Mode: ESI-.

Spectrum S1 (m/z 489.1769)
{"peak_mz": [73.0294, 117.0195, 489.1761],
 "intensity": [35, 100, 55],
 "ion": ["C3H5O2-", "C4H5O4-", "precursor"]}
-> Ion formula probably C25H29O10-. Confidence 0.81.

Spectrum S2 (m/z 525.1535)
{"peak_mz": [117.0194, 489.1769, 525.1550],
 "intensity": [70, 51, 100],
 "ion": ["C4H5O4-", "C25H29O10-", "precursor"]}
-> Ion formula probably C25H30ClO10-. Confidence 0.83.

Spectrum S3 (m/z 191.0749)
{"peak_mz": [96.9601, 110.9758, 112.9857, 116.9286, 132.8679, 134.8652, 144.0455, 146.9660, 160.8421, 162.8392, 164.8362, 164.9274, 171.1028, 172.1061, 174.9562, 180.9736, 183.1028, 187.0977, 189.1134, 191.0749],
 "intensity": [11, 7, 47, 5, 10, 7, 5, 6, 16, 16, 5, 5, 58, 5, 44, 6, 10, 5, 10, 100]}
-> Composition C8H15O3S-; not identified further. A better scan would help confirm this. Some main peaks are unassigned, so the spectrum may be mixed.

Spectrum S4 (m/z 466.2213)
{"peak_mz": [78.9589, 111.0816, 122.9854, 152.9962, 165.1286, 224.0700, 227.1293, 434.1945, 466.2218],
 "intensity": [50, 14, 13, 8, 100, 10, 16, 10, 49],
 "ion": ["O3P-", "C7H11O-", "C2H4O4P-", "C3H6O5P-", "C11H17O-", "C7H15NO5P-", "C12H19O4-", "C19H33NO8P-", "precursor"]}
-> Tentatively the lipid LPC 12:2;O2 (C20H38NO9P, [M-H]-). Confidence 0.65.

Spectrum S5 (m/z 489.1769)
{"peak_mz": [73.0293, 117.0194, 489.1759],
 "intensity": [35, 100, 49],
 "ion": ["C3H5O2-", "C4H5O4-", "precursor"]}
-> Ion formula probably C25H29O10-. Confidence 0.81.

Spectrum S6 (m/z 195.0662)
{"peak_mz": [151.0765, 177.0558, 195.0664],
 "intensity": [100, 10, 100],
 "ion": ["C9H11O2-", "C10H9O3-", "precursor"]}
-> Likely formula C10H12O4 ([M-H]-, ion C10H11O4-). Confidence 0.99.

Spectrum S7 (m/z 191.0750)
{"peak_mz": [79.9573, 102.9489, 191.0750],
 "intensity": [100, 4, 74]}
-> Likely formula C8H16O3S ([M-H]-, ion C8H15O3S-). Confidence 0.95.
Candidates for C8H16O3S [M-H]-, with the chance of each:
- oct-2-ene-1-sulfonic acid, CCCCCC=CCS(=O)(=O)O: 16%
- 2-cyclohexylethanesulfonic acid, O=S(=O)(O)CCC1CCCCC1: 3%
- other: 81%

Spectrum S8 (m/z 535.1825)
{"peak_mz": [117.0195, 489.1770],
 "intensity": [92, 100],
 "ion": ["C4H5O4-", "C25H29O10-"]}
-> Ion formula probably C26H31O12-. Confidence 0.58.

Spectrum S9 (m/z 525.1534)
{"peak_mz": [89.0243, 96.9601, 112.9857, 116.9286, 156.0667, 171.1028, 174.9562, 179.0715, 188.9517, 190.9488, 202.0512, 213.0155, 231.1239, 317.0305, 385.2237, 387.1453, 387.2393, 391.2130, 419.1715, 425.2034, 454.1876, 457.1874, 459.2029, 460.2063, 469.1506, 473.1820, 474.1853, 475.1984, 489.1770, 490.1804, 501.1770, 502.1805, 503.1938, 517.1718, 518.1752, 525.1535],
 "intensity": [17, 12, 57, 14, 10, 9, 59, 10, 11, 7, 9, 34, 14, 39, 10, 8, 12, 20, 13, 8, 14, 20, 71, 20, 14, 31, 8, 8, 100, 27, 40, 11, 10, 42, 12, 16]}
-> Ion formula probably C25H30ClO10-. A better scan would help confirm this. Some main peaks are unassigned, so the spectrum may be mixed.

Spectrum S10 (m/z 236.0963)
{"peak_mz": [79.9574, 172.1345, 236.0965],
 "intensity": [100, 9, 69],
 "ion": ["", "C9H18NO2-", "precursor"]}
-> Likely formula C9H19NO4S ([M-H]-, ion C9H18NO4S-). Confidence 0.99.
Candidates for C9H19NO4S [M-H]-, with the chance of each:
- (dibutylamino)-oxomethanesulfonic acid, CCCCN(CCCC)C(=O)S(=O)(=O)O: 11%
- other: 89%

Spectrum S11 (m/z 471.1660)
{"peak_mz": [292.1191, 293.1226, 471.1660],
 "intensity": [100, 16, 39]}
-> Composition C25H27O9-; not identified further. A better scan would help confirm this.

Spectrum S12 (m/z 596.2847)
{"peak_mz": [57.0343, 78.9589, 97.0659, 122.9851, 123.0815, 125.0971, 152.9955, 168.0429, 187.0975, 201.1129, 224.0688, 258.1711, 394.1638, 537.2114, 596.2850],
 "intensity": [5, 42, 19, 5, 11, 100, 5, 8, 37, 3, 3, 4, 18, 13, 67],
 "ion": ["C3H5O-", "O3P-", "C6H9O-", "C2H4O4P-", "C8H11O-", "C8H13O-", "C3H6O5P-", "C4H11NO4P-", "C9H15O4-", "", "", "C13H24NO4-", "C16H29NO8P-", "C23H38O12P-", "precursor"]}
-> Tentatively the lipid PC 18:2;O4 (C26H48NO12P, [M-H]-). Confidence 0.86.

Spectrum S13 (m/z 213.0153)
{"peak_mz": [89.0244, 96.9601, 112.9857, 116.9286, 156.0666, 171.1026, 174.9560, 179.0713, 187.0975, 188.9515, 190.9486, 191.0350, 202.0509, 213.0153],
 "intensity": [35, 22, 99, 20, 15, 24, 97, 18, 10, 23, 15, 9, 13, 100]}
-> Small ions: 89.0244 C3H5O3-.

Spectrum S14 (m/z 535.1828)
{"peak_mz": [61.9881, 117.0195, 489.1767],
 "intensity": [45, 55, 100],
 "ion": ["", "C4H5O4-", "C25H29O10-"]}
-> Ion formula probably C26H31O12-. Confidence 0.58.

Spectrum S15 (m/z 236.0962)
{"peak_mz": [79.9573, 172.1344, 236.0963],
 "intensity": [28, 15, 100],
 "ion": ["", "C9H18NO2-", "precursor"]}
-> Likely formula C9H19NO4S ([M-H]-, ion C9H18NO4S-). Confidence 0.99.
Candidates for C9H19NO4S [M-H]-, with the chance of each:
- (dibutylamino)-oxomethanesulfonic acid, CCCCN(CCCC)C(=O)S(=O)(=O)O: 11%
- other: 89%

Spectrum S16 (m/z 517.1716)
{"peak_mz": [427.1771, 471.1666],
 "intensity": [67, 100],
 "ion": ["C24H27O7-", "C25H27O9-"]}
-> Composition C26H29O11-; not identified further. Confidence 0.99.
